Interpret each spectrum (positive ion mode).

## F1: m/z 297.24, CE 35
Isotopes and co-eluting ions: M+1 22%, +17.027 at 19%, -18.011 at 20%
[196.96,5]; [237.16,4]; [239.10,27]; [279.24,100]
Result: Ion formula C18H33O3+; adduct and structure open. This scan alone may not settle the call. tR 90.2 min.

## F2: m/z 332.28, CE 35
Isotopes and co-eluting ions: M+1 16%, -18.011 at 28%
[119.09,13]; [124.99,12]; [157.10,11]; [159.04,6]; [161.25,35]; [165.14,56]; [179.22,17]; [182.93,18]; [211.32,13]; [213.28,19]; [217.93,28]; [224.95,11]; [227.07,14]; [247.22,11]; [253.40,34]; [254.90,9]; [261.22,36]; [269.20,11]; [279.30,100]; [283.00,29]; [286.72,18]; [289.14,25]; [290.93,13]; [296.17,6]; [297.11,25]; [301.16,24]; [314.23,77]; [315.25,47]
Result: Tentative composition C18H38NO4+. The call may need more than this one scan. tR 89.3 min.

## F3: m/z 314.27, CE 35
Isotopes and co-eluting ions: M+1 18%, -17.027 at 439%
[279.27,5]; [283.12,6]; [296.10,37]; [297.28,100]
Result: Tentative composition C18H36NO3+. Another ion of the same compound would help confirm this. tR 87.9 min.

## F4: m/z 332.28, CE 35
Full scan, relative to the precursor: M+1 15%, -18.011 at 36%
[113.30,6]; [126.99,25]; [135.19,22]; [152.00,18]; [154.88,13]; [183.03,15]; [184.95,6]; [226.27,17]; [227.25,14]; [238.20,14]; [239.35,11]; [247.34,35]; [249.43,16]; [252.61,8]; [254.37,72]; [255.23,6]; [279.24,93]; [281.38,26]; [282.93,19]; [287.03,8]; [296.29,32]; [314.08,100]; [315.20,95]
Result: Tentative composition C18H38NO4+. The call may need more than this one scan. tR 88.9 min.

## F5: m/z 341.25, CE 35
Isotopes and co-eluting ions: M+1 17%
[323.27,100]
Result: Tentative composition C23H33O2+. The call may need more than this one scan. tR 88.5 min.

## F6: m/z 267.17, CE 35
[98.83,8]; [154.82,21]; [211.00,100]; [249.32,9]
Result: Tentative composition C12H28O4P+. The call may need more than this one scan. tR 88.4 min.

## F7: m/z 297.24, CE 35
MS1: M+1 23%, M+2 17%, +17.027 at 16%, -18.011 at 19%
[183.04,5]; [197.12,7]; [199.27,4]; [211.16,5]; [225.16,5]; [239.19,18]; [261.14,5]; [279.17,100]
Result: Tentative composition C18H33O3+. The call may need more than this one scan. tR 89.3 min.

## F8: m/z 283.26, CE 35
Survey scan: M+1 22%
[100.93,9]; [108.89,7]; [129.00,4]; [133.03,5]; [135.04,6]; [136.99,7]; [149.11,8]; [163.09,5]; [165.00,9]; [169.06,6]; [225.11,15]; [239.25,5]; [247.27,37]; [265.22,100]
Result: Tentative composition C18H35O2+. The call may need more than this one scan. tR 89.2 min.

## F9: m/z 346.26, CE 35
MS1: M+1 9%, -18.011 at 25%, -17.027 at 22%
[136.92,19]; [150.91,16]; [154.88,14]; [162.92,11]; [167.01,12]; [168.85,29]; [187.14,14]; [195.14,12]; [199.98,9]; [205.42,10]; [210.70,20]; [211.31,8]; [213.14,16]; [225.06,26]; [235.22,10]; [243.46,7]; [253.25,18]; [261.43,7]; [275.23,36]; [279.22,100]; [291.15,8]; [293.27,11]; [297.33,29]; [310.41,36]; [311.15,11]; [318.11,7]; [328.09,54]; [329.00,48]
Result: Tentative composition C18H36NO5+. The call may need more than this one scan. tR 88.7 min.

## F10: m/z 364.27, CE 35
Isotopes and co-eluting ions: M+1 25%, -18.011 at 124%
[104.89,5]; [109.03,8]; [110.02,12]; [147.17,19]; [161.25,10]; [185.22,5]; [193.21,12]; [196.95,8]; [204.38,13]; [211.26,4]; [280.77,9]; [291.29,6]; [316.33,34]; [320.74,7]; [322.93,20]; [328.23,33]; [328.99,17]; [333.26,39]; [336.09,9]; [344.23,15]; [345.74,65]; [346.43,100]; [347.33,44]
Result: Tentative composition C18H38NO6+. The call may need more than this one scan. tR 88.4 min.

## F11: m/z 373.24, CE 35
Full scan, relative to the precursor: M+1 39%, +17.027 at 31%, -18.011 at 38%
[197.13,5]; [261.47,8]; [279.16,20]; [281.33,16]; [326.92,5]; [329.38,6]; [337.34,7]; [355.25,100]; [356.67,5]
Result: Tentative composition C23H33O4+. The call may need more than this one scan. tR 89.1 min.

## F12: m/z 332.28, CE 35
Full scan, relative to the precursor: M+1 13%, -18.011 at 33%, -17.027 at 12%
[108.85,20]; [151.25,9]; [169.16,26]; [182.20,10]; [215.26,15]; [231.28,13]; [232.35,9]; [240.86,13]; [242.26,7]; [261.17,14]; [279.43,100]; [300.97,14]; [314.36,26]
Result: Tentative composition C18H38NO4+. The call may need more than this one scan. tR 88.1 min.

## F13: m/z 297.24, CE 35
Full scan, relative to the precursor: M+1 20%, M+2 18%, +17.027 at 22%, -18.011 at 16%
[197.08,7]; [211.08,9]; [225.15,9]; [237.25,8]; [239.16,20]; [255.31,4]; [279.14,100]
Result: Tentative composition C18H33O3+. The call may need more than this one scan. tR 88.9 min.

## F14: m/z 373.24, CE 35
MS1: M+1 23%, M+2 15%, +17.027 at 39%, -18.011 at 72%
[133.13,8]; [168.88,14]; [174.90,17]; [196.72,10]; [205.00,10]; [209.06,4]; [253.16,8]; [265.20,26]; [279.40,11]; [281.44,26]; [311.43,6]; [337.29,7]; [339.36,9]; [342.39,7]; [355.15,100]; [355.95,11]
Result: Tentative composition C23H33O4+. The call may need more than this one scan. tR 88.1 min.

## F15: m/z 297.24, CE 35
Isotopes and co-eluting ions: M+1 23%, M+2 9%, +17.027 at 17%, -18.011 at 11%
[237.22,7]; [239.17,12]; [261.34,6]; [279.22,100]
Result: Tentative composition C18H33O3+. The call may need more than this one scan. tR 88.0 min.

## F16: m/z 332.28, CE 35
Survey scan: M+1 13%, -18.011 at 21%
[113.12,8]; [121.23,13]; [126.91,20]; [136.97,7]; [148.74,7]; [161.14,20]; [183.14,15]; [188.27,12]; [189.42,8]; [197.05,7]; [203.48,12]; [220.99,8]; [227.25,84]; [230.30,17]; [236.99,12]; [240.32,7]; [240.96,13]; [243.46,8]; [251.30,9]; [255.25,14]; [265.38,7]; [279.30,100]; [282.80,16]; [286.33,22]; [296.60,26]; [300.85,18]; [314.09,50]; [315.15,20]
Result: Tentative composition C18H38NO4+. The call may need more than this one scan. tR 90.2 min.

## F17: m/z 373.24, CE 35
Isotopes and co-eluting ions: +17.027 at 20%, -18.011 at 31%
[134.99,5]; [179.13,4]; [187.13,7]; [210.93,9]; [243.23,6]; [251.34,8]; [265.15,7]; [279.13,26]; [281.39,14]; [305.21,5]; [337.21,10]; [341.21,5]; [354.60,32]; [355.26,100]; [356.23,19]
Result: Tentative composition C23H33O4+. The call may need more than this one scan. tR 90.5 min.

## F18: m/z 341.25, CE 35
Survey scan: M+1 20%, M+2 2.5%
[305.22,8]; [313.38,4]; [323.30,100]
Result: Tentative composition C23H33O2+. The call may need more than this one scan. tR 90.6 min.

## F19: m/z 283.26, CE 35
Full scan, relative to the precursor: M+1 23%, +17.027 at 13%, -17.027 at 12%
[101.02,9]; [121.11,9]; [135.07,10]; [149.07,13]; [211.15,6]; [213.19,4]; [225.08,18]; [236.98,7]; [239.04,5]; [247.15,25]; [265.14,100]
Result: Tentative composition C18H35O2+. The call may need more than this one scan. tR 90.1 min.

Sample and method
Mass spectrometer: LTQ-FT (Thermo Fisher Scientific)
Sample: blank or medium control
Dataset: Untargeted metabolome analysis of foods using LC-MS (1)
